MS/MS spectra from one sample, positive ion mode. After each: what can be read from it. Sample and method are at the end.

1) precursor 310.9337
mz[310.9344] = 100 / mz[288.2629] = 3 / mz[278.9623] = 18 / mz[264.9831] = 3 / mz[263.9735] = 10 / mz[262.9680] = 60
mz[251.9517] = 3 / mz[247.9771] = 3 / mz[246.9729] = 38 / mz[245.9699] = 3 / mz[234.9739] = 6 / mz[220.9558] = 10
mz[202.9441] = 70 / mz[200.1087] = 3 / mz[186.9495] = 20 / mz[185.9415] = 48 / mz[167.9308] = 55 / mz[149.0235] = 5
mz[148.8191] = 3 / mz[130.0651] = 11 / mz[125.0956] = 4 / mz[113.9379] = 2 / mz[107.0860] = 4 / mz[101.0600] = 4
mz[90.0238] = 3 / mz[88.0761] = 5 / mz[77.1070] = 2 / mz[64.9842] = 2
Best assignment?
Likely inorganic or metal-containing ion. Observed at 8.3 min.

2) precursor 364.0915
mz[347.0843] = 16 / mz[346.0803] = 100 [C19H12N3O4+] / mz[318.0874] = 15 [C18H12N3O3+] / mz[301.0844] = 14 [C18H11N3O2+•] / mz[275.0815] = 4 [C17H11N2O2+] / mz[132.0440] = 5 [C8H6NO+]
mz[113.9365] = 3 / mz[97.0350] = 2 / mz[72.9178] = 3
Which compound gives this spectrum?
Likely formula C19H13N3O5 ([M+H]+, ion C19H14N3O5+). Observed at 8.3 min.

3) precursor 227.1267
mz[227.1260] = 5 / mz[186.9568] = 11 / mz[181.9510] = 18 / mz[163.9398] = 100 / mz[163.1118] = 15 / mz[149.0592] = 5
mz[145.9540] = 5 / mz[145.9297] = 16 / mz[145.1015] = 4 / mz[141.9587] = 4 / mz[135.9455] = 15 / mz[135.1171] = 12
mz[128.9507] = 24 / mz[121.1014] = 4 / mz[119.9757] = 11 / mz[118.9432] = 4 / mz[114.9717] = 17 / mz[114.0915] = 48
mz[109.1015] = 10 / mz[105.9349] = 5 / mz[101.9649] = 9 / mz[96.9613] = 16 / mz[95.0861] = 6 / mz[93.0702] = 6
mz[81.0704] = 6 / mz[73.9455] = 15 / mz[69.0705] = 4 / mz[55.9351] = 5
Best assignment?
Best ion formula, uncertain: C12H19O4+. This scan alone may not settle the call. Some main peaks are unassigned, so the spectrum may be mixed. Observed at 8.3 min.

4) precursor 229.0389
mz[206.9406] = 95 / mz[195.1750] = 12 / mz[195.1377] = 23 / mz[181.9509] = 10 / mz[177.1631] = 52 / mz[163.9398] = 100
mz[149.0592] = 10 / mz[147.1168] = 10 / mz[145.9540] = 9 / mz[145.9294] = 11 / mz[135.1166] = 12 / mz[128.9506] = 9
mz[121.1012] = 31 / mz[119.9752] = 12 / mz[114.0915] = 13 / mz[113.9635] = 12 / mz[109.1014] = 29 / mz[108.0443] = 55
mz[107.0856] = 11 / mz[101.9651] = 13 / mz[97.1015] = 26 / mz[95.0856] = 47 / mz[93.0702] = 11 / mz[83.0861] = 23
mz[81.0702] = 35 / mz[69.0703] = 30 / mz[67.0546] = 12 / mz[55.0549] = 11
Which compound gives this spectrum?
Small ions: 93.0702 C7H9+, 81.0702 C6H9+, 69.0703 C5H9+, 67.0546 C5H7+, 55.0549 C4H7+. Observed at 8.4 min.

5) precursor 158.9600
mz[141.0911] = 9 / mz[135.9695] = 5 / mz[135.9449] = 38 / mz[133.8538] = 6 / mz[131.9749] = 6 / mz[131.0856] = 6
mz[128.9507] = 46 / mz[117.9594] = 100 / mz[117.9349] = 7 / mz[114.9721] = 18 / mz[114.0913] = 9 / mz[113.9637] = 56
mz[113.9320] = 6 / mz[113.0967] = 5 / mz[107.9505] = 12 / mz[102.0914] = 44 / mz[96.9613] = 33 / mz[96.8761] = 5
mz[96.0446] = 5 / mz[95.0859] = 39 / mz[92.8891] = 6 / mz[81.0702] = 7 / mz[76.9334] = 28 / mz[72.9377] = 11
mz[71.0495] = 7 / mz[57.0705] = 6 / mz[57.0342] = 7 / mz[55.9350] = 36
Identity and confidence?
Likely inorganic or metal-containing ion. Observed at 8.4 min.

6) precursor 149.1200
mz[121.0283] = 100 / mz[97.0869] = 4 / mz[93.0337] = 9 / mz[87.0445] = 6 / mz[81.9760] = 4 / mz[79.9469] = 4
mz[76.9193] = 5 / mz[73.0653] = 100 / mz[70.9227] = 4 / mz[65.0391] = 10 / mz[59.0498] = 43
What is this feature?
Unassigned. Observed at 8.3 min.

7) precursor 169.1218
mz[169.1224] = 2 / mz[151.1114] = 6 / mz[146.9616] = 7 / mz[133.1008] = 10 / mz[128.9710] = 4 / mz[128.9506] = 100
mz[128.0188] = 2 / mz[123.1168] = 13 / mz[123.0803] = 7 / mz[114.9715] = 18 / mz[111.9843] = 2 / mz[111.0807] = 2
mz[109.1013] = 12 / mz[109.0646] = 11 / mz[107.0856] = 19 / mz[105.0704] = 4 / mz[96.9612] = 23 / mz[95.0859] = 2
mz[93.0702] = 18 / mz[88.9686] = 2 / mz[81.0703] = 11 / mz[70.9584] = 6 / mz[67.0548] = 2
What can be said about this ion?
Likely formula C10H16O2 ([M+H]+, ion C10H17O2+). Some main peaks are unassigned, so the spectrum may be mixed. Observed at 8.4 min.

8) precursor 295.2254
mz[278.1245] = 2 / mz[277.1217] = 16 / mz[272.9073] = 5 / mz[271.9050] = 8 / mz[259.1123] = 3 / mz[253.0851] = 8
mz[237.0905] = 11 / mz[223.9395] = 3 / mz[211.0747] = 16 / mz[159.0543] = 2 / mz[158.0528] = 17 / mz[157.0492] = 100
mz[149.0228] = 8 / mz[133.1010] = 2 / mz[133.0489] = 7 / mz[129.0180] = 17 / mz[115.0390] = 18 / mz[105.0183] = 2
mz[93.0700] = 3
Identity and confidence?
Composition C18H31O3+; not identified further. This scan alone may not settle the call. Some main peaks are unassigned, so the spectrum may be mixed. Observed at 8.4 min.

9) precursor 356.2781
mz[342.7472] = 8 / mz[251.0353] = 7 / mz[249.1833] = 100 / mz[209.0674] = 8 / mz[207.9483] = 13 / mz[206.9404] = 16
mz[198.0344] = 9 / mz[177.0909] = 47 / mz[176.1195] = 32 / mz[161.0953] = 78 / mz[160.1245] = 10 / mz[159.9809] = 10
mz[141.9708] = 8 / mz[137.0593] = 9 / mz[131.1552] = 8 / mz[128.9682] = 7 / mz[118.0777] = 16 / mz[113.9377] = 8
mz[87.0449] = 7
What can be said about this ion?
Small ions: 131.1552 C7H19N2+, 87.0449 C4H7O2+. Tentative formulas, best first: C20H38NO4+, score 0.30. Observed at 8.4 min.

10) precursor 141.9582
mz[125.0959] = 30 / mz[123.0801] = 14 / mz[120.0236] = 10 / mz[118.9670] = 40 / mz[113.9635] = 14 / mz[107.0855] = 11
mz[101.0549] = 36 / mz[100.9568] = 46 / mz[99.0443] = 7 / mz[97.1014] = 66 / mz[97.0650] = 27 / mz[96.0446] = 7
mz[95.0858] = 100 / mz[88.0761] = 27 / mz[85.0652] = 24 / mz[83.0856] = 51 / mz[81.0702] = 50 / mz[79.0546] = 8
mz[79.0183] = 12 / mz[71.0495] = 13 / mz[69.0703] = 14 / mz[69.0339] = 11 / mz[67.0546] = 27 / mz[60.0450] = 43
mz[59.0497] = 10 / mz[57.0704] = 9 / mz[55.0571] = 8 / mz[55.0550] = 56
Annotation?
Mass differences fit CO to 113.9635. Observed at 8.3 min.

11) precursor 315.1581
mz[216.9358] = 2 / mz[207.9481] = 11 / mz[206.9407] = 16 / mz[190.9459] = 2 / mz[188.9298] = 3 / mz[159.9814] = 14
mz[150.0265] = 4 / mz[149.0229] = 4 [C8H5O3+] / mz[141.9709] = 8 / mz[134.0676] = 6 / mz[133.0645] = 64 [C9H9O+] / mz[127.0083] = 5
mz[121.0646] = 3 / mz[108.0527] = 6 / mz[107.0492] = 100 [C7H7O+] / mz[92.0577] = 7 / mz[91.0545] = 13 [C7H7+]
Identity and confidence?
Best ion formula, uncertain: C19H23O4+. This scan alone may not settle the call. Observed at 8.3 min.
Possible structures for C19H22O4 [M+H]+ (probability): Oc1ccc2cc1-c1cc(ccc1O)CCC(O)CC(O)CC2 15%; Awajanoran, Cc1cc(O)cc(Oc2cc(C)c3c(c2)OC(C(C)(C)O)C3)c1 7%; Oc1ccc2cc1Oc1ccc(cc1)CCC(O)CC(O)CC2 3%; none of these 75%

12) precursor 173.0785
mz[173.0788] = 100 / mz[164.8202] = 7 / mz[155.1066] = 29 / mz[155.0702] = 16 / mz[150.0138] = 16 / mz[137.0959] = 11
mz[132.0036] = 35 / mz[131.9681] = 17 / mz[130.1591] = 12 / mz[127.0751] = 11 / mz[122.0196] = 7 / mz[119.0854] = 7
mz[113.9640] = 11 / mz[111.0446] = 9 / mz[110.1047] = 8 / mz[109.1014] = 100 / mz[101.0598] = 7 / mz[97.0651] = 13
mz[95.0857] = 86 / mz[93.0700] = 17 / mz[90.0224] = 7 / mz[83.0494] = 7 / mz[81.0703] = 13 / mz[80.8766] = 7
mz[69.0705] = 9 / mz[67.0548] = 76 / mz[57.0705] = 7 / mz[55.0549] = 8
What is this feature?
Best ion formula, uncertain: C6H14NaO4+. Some main peaks are unassigned, so the spectrum may be mixed. Observed at 8.4 min.

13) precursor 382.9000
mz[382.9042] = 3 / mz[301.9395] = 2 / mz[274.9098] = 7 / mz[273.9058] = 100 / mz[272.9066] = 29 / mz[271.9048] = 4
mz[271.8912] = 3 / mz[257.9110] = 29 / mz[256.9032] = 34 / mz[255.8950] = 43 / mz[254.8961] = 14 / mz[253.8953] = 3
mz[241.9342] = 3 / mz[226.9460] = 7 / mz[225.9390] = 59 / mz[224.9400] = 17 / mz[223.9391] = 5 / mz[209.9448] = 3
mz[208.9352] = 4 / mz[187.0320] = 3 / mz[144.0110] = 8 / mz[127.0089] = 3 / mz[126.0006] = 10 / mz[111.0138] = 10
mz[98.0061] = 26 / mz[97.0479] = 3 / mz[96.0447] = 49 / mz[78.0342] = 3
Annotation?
Likely inorganic or metal-containing ion. Observed at 8.4 min.

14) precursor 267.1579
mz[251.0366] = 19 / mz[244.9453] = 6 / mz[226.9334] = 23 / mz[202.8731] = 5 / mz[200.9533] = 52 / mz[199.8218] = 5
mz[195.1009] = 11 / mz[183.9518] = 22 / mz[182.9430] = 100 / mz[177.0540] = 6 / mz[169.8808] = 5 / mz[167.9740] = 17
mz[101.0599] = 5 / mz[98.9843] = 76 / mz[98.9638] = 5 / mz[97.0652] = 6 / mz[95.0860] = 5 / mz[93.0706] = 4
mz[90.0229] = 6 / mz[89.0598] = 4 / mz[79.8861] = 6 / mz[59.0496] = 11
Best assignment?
Best ion formula, uncertain: C15H23O4+. This scan alone may not settle the call. Some main peaks are unassigned, so the spectrum may be mixed. Observed at 8.3 min.

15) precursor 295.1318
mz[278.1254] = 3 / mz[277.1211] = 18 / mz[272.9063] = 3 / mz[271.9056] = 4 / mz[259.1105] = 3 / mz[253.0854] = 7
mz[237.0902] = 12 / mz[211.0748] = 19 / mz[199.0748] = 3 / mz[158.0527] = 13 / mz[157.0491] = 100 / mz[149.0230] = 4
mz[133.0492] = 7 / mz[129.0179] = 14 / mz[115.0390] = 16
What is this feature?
Best ion formula, uncertain: C19H19O3+. Some main peaks are unassigned, so the spectrum may be mixed. Observed at 8.4 min.

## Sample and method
Listed for the study as a whole: Bacteria, Fungi
MS platform: Q Exactive Plus
Run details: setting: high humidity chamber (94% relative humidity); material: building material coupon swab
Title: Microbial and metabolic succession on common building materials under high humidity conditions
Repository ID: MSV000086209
